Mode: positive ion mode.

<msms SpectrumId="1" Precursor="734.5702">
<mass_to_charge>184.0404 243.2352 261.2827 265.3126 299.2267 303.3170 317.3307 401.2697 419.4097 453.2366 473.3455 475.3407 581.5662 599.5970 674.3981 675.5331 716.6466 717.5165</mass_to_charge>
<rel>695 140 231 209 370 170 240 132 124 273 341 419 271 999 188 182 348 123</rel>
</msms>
Probably PE 35:0, C40H80NO8P, as [M+H]+. tR 36.7 min.

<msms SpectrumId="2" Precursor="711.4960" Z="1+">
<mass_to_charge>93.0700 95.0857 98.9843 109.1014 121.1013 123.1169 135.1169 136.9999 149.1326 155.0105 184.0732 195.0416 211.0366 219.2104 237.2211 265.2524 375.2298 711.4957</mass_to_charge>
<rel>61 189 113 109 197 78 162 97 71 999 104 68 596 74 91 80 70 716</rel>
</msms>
Tentative formulas, best first: C40H72O8P+ 0.70. The first would be C40H71O8P as [M+H]+. If C40H72O8P+: peaks explained: 375.2298 C19H36O5P+, 265.2524 C18H33O+, 237.2211 C16H29O+, 219.2104 C16H27+, 211.0366 C6H12O6P+, 195.0416 C6H12O5P+, 155.0105 C3H8O5P+, 149.1326 C11H17+, 136.9999 C3H6O4P+, 135.1169 C10H15+, 123.1169 C9H15+, 121.1013 C9H13+, 109.1014 C8H13+, 98.9843 H4O4P+, 95.0857 C7H11+, 93.0700 C7H9+. tR 39.6 min.

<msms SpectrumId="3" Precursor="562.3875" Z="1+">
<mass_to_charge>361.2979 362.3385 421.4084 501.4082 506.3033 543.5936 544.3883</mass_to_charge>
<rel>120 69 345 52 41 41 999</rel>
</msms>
Ion formula C29H57NO7P+; adduct and structure open. A better scan would help confirm this. tR 29.4 min.

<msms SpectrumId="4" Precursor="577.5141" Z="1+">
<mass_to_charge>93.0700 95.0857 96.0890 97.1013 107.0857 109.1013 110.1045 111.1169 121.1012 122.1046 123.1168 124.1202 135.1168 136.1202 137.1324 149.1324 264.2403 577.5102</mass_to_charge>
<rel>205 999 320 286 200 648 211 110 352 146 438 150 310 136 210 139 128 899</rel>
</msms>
Fragments with one fitting formula: 149.1324 C11H17+, 137.1324 C10H17+, 135.1168 C10H15+, 123.1168 C9H15+, 121.1012 C9H13+, 111.1169 C8H15+, 109.1013 C8H13+, 107.0857 C8H11+, 97.1013 C7H13+, 95.0857 C7H11+, 93.0700 C7H9+. tR 40.3 min.

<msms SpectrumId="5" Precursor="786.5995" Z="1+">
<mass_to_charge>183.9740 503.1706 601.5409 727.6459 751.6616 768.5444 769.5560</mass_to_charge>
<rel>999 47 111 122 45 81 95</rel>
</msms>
Best ion formula, uncertain: C44H85NO8P+. A better scan would help confirm this. Some main peaks are unassigned, so the spectrum may be mixed. tR 28.9 min.

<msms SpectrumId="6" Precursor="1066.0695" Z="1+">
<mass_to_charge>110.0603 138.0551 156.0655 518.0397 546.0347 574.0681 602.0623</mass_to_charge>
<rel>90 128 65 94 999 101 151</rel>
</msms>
Fragments with one fitting formula: 156.0655 C7H10NO3+, 138.0551 C7H8NO2+, 110.0603 C6H8NO+. tR 32.5 min.

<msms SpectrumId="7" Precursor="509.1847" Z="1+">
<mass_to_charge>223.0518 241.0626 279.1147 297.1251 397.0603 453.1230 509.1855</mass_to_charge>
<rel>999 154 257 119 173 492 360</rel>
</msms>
Reads as metal adduct ion. tR 33.4 min.

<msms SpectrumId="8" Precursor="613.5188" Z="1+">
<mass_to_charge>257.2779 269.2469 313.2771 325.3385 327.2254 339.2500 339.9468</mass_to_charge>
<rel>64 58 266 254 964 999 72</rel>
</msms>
Ion formula C40H69O4+; adduct and structure open. A better scan would help confirm this. Some main peaks are unassigned, so the spectrum may be mixed. tR 42.3 min.

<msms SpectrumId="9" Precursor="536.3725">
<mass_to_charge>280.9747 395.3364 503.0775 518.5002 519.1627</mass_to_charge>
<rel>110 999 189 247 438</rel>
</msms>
Ion formula C27H55NO7P+; adduct and structure open. A better scan would help confirm this. tR 27.2 min.

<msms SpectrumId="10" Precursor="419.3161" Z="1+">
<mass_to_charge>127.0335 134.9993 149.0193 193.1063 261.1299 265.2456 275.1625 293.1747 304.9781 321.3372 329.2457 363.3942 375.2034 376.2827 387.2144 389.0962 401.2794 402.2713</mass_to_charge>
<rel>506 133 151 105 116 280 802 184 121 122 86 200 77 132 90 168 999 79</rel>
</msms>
Best ion formula, uncertain: C26H43O4+. tR 40.5 min.

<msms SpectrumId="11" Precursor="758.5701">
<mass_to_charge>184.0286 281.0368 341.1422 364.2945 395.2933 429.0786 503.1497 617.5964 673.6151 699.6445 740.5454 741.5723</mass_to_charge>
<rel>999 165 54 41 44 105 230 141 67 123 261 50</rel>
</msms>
Best ion formula, uncertain: C42H81NO8P+. tR 35.7 min.

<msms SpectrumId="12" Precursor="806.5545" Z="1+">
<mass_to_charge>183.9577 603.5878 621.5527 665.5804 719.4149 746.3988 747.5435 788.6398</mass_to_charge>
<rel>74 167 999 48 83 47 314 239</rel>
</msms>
Best ion formula, uncertain: C42H81NO11P+. tR 33.0 min.

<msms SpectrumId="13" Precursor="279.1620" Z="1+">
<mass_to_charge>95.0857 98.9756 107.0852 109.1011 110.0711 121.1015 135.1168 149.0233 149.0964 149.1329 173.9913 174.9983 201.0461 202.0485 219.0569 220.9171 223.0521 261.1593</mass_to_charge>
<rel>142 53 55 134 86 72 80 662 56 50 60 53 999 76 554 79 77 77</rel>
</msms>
Fragments with one fitting formula: 149.1329 C11H17+, 135.1168 C10H15+, 121.1015 C9H13+, 110.0711 C5H8N3+, 109.1011 C8H13+, 107.0852 C8H11+, 95.0857 C7H11+. tR 36.6 min.

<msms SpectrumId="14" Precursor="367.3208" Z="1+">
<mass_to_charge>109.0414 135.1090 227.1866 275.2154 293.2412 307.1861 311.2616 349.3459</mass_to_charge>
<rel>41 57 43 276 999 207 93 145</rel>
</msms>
Ion formula C23H43O3+; adduct and structure open. A better scan would help confirm this. Some main peaks are unassigned, so the spectrum may be mixed. tR 29.2 min.

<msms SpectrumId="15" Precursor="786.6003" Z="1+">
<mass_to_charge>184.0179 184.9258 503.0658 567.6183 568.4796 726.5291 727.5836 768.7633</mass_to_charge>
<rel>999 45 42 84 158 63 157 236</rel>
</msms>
Best ion formula, uncertain: C44H85NO8P+. Some main peaks are unassigned, so the spectrum may be mixed. tR 35.0 min.

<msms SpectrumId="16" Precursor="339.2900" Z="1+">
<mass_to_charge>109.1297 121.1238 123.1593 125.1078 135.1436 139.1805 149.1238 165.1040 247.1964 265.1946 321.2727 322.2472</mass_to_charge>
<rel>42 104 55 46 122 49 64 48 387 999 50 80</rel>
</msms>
Ion formula C21H39O3+; adduct and structure open. A better scan would help confirm this. tR 39.8 min.

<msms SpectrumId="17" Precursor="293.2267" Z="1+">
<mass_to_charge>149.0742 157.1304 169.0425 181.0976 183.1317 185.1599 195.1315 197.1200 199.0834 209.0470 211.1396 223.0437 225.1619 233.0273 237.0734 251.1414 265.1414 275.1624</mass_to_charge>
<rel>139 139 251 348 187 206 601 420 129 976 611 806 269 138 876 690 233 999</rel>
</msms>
Unknown. tR 28.5 min.

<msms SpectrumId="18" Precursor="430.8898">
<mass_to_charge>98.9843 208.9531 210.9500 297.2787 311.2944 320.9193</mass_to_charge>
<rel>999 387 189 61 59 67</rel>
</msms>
Reads as inorganic or metal-containing ion. tR 30.3 min.

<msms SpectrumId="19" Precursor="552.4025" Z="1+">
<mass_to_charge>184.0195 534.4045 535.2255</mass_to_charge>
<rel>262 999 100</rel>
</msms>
Ion formula C28H59NO7P+; adduct and structure open. A better scan would help confirm this. Some main peaks are unassigned, so the spectrum may be mixed. tR 27.4 min.

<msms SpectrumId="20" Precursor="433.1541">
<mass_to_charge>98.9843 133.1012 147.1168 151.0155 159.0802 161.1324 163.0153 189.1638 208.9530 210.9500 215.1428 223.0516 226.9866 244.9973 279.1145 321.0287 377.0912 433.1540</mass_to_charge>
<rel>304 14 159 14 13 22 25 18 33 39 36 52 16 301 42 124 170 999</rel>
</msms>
Tentative formulas, best first: C24H27NaO4P+ 0.10. Neutral losses: C4H8 to 377.0912. Fragments with one fitting formula: 161.1324 C12H17+, 147.1168 C11H15+. tR 33.9 min.

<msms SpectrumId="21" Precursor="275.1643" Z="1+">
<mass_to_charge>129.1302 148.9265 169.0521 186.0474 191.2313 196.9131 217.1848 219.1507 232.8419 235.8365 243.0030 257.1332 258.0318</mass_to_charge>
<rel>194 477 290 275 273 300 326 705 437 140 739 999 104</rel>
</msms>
Best ion formula, uncertain: C17H23O3+. Another ion of the same compound would help confirm this. Some main peaks are unassigned, so the spectrum may be mixed. tR 37.1 min.

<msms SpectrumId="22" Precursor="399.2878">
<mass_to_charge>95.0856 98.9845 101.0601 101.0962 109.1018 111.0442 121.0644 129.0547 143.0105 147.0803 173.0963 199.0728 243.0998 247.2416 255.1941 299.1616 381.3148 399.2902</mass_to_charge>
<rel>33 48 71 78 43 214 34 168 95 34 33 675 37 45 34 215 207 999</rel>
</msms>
Tentative formulas, best first: C24H40NaO3+ 0.27. Fragments with one fitting formula: 129.0547 C6H9O3+, 111.0442 C6H7O2+, 109.1018 C8H13+, 101.0962 C6H13O+, 101.0601 C5H9O2+. tR 32.1 min.

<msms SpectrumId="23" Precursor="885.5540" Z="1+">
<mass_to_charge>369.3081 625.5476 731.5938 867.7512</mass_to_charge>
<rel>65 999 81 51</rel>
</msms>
A weak lead: PI 38:5, C47H81O13P, [M+H]+. A better scan would help confirm this. tR 40.3 min.

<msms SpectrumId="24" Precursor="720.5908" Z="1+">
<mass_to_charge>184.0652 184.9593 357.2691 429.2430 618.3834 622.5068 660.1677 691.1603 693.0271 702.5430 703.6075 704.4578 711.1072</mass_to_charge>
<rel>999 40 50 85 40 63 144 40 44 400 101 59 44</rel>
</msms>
Best ion formula, uncertain: C40H83NO7P+. Class: Glycerophospholipids. tR 35.1 min.

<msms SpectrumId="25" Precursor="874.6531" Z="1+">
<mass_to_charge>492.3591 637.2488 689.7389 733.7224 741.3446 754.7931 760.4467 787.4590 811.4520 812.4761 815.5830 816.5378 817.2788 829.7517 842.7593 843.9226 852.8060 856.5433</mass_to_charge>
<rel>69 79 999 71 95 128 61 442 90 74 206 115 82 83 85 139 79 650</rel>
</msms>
Best ion formula, uncertain: C48H93NO10P+. A better scan would help confirm this. Some main peaks are unassigned, so the spectrum may be mixed. tR 28.6 min.

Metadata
Species: Homo sapiens
Acquired on: LTQ Orbitrap Velos
Preparation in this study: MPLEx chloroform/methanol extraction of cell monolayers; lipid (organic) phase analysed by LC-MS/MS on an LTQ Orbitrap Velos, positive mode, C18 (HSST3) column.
Sample metadata: strain: Calu-3; material: cultured lung cells, lipid extract; treatment: mock infection; time: 36 h; extract: MPLEx chloroform/methanol, organic phase (lipids); method: lipidomics LC-MS/MS, positive mode, C18 column, LTQ Orbitrap Velos
Project: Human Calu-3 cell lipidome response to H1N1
Tags: omics, lipidomics, H7N9
Repository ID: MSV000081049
